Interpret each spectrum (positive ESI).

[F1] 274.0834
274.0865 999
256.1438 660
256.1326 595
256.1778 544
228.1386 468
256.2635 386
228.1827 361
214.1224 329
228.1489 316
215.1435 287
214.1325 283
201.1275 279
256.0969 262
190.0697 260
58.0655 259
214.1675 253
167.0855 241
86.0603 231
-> Low-mass fragments fit 86.0603 C4H8NO+, 58.0655 C3H8N+. Retention 16.4 min.

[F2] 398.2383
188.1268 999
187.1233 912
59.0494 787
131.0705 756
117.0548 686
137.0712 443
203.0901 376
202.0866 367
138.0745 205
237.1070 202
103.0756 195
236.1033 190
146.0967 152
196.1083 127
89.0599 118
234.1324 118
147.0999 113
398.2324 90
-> The ion is C17H36NO9+. This scan alone may not settle the call. Retention 15.4 min.

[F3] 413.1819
187.1232 999 C12H15N2+
202.0864 559 C12H12NO2+
153.0660 258 C7H9N2O2+
252.0980 209 C11H14N3O4+
224.1030 180 C10H14N3O3+
194.0926 167 C9H12N3O2+
146.0965 148 C10H12N+
233.1286 145 C13H17N2O2+
163.0503 141 C8H7N2O2+
349.1657 141 C20H21N4O2+ loss of CH2O2 + H2O
144.0809 115 C10H10N+
215.1181 96 C13H15N2O+
181.0610 88 C8H9N2O3+
318.1237 75 C19H16N3O2+ loss of C2H9NO3
367.1768 70 C20H23N4O3+ loss of CH2O2
197.1075 60 C13H13N2+
212.1033 58 C9H14N3O3+
377.1604 55 C21H21N4O3+ loss of 2 H2O
-> Tentative composition C21H25N4O5+. Retention 14.8 min.

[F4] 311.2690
311.2694 999 C18H35N2O2+ precursor
100.1123 959 C6H14N+
293.2589 841 C18H33N2O+ loss of H2O
212.1647 99 C12H22NO2+ loss of C6H13N
83.0857 38
293.1553 31
166.1593 25
265.1600 23
293.1192 21
-> [M+H]+ of C18H34N2O2; best candidate, uncertain: 1,8-diazacycloicosane-9,20-dione, O=C1CCCCCCCCCCC(=O)NCCCCCCN1. Retention 16.2 min.
Ranked candidates for C18H34N2O2 [M+H]+: 0.52 1,8-diazacycloicosane-9,20-dione, O=C1CCCCCCCCCCC(=O)NCCCCCCN1 | 0.48 other

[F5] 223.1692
205.1590 999 C14H21O+ loss of H2O
126.0916 874
205.1231 820
163.1119 764 C11H15O+ loss of C3H8O
177.1276 742 C12H17O+ loss of C2H6O
223.1691 664 C14H23O2+ precursor
98.0603 560
83.0857 551 C6H11+
121.1014 521 C9H13+
107.0857 485 C8H11+
209.1177 476
159.1172 458 C12H15+ loss of C2H8O2
149.0964 419 C10H13O+ loss of C4H10O
135.1170 401 C10H15+ loss of C4H8O2
195.1171 372
109.1014 357 C8H13+
165.0913 337 C10H13O2+ loss of C4H10
135.0807 319 C9H11O+ loss of C5H12O
-> C14H23O2+; most likely C14H22O2 as [M+H]+. No structure assigned. Retention 15.7 min.

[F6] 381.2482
59.0494 999 C3H7O+
131.0705 666 C6H11O3+
103.0755 180 C5H11O2+
83.0493 114 C5H7O+
363.1582 98
335.1640 94
235.0999 72
363.1971 69
266.0640 67
117.0915 60 C6H13O2+
121.1016 57 C9H13+
95.0859 57 C7H11+
135.0809 57 C9H11O+
109.1016 52 C8H13+
107.0859 51 C8H11+
133.1016 44 C10H13+
145.1018 43 C11H13+
85.0651 40
-> C18H37O8+; most likely C18H36O8 as [M+H]+. No structure assigned. Likely class: Organooxygen compounds. Retention 16.3 min.
Ranked candidates for C18H36O8 [M+H]+: 0.18 CC(O)COC(C)COC(C)COC(C)COC(C)COC(C)C(=O)O (in silico) | 0.05 CC(O)COC(C)COC(C)COC(C)C(=O)OC(C)COC(C)CO | 0.03 CC(O)COC(C)COC(C)COC(C)COC(C)COCCC(=O)O | 0.74 other

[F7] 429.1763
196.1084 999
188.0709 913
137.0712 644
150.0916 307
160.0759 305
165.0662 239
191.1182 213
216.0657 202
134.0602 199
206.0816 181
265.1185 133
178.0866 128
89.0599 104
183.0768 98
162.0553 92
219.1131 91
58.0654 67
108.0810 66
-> Low-mass fragments fit 150.0916 C9H12NO+, 137.0712 C7H9N2O+, 108.0810 C7H10N+, 89.0599 C4H9O2+, 58.0654 C3H8N+. Ranked ion formulas (unconfirmed): C21H25N4O6+ (100% of fragment height). Retention 14.0 min.

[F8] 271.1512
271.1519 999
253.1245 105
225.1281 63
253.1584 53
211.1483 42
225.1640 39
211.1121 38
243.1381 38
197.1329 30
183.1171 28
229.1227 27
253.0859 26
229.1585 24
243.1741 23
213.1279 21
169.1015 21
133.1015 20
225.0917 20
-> Low-mass fragments fit 169.1015 C13H13+, 133.1015 C10H13+. Retention 15.7 min.

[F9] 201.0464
201.0469 999 C13H10Cl+ precursor
166.0780 580 C13H10+•
165.0702 166 C13H9+ loss of HCl
145.1014 60
183.0808 56
159.1171 55
173.0964 45
193.0764 40
173.1327 40
159.0807 25
183.1171 24
131.0858 21
95.0857 16
157.1013 15
-> C13H10Cl+; most likely C13H11ClO as [M+H-H2O]+. No structure assigned. Likely class: Benzene and substituted derivatives. This scan alone may not settle the call. Retention 16.4 min.
Ranked candidates for C13H11ClO [M+H-H2O]+: 0.38 4-Chlorobenzhydrol, OC(c1ccccc1)c1ccc(Cl)cc1 | 0.07 (2-chlorophenyl)(phenyl)methanol, OC(c1ccccc1)c1ccccc1Cl | 0.03 (3-chlorophenyl)-phenylmethanol, OC(c1ccccc1)c1cccc(Cl)c1 | 0.52 other

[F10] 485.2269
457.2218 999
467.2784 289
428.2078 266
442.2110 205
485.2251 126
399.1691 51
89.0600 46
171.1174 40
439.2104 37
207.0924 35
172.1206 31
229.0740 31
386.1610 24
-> Tentative composition C25H30N6NaO3+. Retention 15.4 min.

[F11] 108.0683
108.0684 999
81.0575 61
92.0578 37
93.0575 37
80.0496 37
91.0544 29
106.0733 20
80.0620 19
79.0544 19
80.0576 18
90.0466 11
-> Precursor loses HCN to 81.0575. Low-mass fragments fit 80.0496 C5H6N+, 79.0544 C6H7+. Retention 14.5 min.

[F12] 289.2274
289.2280 999 C18H29N2O+ precursor
106.0654 888 C7H8N+
83.0857 500 C6H11+
123.0919 336 C7H11N2+
271.1695 252
139.1484 198 C10H19+
243.1749 137 C17H23O+ loss of CH6N2
271.1326 124
57.0702 111 C4H9+
81.0701 106 C6H9+
243.1381 79
229.1588 66 C16H21O+ loss of C2H8N2
229.1227 65
97.1015 64 C7H13+
225.1639 55 C17H21+ loss of CH8N2O
159.1170 53 C12H15+
225.1273 48
95.0857 48 C7H11+
-> Tentative composition C18H29N2O+. Retention 16.2 min.
Ranked candidates for C18H28N2O [M+H]+: 0.43 CC1CCC(C(C)C)C(C(=O)NCCc2ccccn2)C1 | 0.57 other

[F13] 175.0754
175.0757 999 C11H11O2+ precursor
147.0807 807 C10H11O+ loss of CO
91.0544 258 C7H7+ loss of C4H4O2
119.0857 130 C9H11+ loss of C2O2
132.0572 83 C9H8O+•
117.0701 79 C9H9+ loss of C2H2O2
161.0103 75
160.0521 71
133.1013 66
147.1170 58
129.0701 55 C10H9+ loss of CH2O2
157.1013 52
105.0701 45 C8H9+ loss of C3H2O2
133.0650 42 C9H9O+ loss of C2H2O
131.0857 40 C10H11+ loss of CO2
107.0493 34 C7H7O+ loss of C4H4O
115.0543 30
135.0806 28
-> The ion is C11H11O2+. This scan alone may not settle the call. Retention 14.6 min.

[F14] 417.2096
345.1885 999 C15H30NaO7+ loss of C3H4O2
417.2102 805 C18H34NaO9+ precursor
273.1674 70 C12H26NaO5+
-> C18H34NaO9+; most likely C18H34O9 as [M+Na]+. No structure assigned. Retention 16.2 min.
Ranked candidates for C18H34O9 [M+Na]+: 0.18 C=CCOCCOCCOCCOCCOCCOCCOCCC(=O)O | 0.82 other

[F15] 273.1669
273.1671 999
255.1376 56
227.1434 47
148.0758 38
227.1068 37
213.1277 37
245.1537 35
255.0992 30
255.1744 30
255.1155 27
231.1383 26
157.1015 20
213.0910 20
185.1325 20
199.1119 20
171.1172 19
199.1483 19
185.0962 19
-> Low-mass fragments fit 171.1172 C13H15+, 157.1015 C12H13+. Retention 14.6 min.

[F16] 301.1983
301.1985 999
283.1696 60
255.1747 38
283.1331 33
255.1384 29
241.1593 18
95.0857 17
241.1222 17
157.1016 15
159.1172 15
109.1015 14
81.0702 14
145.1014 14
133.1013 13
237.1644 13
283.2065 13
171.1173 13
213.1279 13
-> Low-mass fragments fit 171.1173 C13H15+, 159.1172 C12H15+, 157.1016 C12H13+, 145.1014 C11H13+, 133.1013 C10H13+, 109.1015 C8H13+, 95.0857 C7H11+, 81.0702 C6H9+. Retention 16.5 min.

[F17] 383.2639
133.0861 999 C6H13O3+
59.0494 948 C3H7O+
89.0599 755 C4H9O2+
173.1077 678
57.0338 621 C3H5O+
75.0442 407 C3H7O2+
115.0756 302 C6H11O2+
73.0285 247 C3H5O2+
137.0711 229
188.0710 187
117.0912 139 C6H13O2+
97.0650 116 C6H9O+
236.1031 113
99.0805 106 C6H11O+
103.0756 102 C5H11O2+
173.1174 98 C9H17O3+
113.0599 97 C6H9O2+
132.0810 95
-> C18H39O8+; most likely C18H38O8 as [M+H]+. No structure assigned. Retention 14.7 min.

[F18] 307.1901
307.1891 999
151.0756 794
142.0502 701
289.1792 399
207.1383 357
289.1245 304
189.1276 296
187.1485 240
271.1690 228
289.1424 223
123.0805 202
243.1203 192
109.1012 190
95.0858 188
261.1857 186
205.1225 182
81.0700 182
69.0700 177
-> Precursor loses H2O to 289.1792, 2 H2O to 271.1690, CH2O2 to 261.1857. Low-mass fragments fit 123.0805 C8H11O+, 109.1012 C8H13+, 95.0858 C7H11+, 81.0700 C6H9+, 69.0700 C5H9+. Retention 16.5 min.

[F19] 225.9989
207.9889 999 C9H6NOS2+ loss of H2O
179.9939 831 C8H6NS2+ loss of CH2O2
225.9994 512 C9H8NO2S2+ precursor
198.0046 54 C8H8NOS2+ loss of CO
180.1389 28
-> Likely 2-(1,3-benzothiazol-2-ylsulfanyl)acetic acid, O=C(O)CSc1nc2ccccc2s1 (C9H7NO2S2, [M+H]+). Likely class: Benzothiazoles. Retention 16.1 min.
Ranked candidates for C9H7NO2S2 [M+H]+: 0.79 2-(1,3-benzothiazol-2-ylsulfanyl)acetic acid, O=C(O)CSc1nc2ccccc2s1 | 0.21 other

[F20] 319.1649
166.0864 999 C9H12NO2+
148.0758 874 C9H10NO+
194.0814 694 C10H12NO3+
273.1618 191
301.1790 167
301.1399 147
202.0862 114 C12H12NO2+
283.1690 103
255.1376 88
273.1836 84
273.1474 75
259.1308 75
151.0754 73 C9H11O2+
144.0811 69 C10H10N+
135.0805 67 C9H11O+
213.1276 66 C15H17O+
203.0820 65 C11H11N2O2+
259.1688 65
-> C17H23N2O4+; most likely C17H22N2O4 as [M+H]+. No structure assigned. Retention 14.9 min.

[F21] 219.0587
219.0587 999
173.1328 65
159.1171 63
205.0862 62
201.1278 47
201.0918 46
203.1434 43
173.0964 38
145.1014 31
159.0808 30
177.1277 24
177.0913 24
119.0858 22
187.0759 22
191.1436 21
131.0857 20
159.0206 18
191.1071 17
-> Low-mass fragments fit 131.0857 C10H11+, 119.0858 C9H11+. Retention 15.2 min.

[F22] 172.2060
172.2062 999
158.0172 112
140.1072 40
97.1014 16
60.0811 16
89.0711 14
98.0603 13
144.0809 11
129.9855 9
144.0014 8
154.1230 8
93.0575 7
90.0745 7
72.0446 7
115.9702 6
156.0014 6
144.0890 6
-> Tentative composition C11H26N+. Retention 14.0 min.

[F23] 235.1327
235.1328 999 C14H19O3+ precursor
180.0810 633
190.0654 544
217.1588 473
207.0919 456
189.1276 429 C13H17O+ loss of CH2O2
175.1483 421
175.1119 380 C12H15O+ loss of C2H4O2
206.0840 296
217.1225 279 C14H17O2+ loss of H2O
119.0857 260 C9H11+
147.1169 251 C11H15+ loss of C3H4O3
161.1326 249 C12H17+ loss of C2H2O3
189.1640 231
189.0914 230 C12H13O2+ loss of C2H6O
133.1014 215 C10H13+
107.0857 214 C8H11+
178.0779 188
-> C14H19O3+; most likely C14H18O3 as [M+H]+. No structure assigned. Retention 16.6 min.

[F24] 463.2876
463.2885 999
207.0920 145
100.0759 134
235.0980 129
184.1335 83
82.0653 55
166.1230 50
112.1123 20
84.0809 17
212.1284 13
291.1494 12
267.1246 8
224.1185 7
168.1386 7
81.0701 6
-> Low-mass fragments fit 166.1230 C10H16NO+, 112.1123 C7H14N+, 100.0759 C5H10NO+, 84.0809 C5H10N+, 82.0653 C5H8N+. Retention 15.7 min.

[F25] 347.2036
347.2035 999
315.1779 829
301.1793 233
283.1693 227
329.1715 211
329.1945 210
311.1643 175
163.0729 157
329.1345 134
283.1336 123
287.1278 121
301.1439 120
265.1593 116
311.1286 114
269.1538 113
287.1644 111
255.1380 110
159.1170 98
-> Precursor loses H2O to 329.1945, CH4O to 315.1779. Ranked ion formulas (unconfirmed): C21H31O2S+ (52% of fragment height). Assuming C21H31O2S+: main product ions: 329.1945 C21H29OS+, 315.1779 C20H27OS+, 283.1693 C19H23O2+, 269.1538 C18H21O2+, 265.1593 C19H21O+, 255.1380 C17H19O2+, 159.1170 C12H15+. Retention 14.6 min.

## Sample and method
Mass spectrometer: Q Exactive HF
Preparation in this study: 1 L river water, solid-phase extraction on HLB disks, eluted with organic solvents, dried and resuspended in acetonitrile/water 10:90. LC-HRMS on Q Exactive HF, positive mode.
Method: LC-HRMS Q Exactive HF, positive mode
Setting: river, Luxembourg monitoring
Material: river surface water
Extract: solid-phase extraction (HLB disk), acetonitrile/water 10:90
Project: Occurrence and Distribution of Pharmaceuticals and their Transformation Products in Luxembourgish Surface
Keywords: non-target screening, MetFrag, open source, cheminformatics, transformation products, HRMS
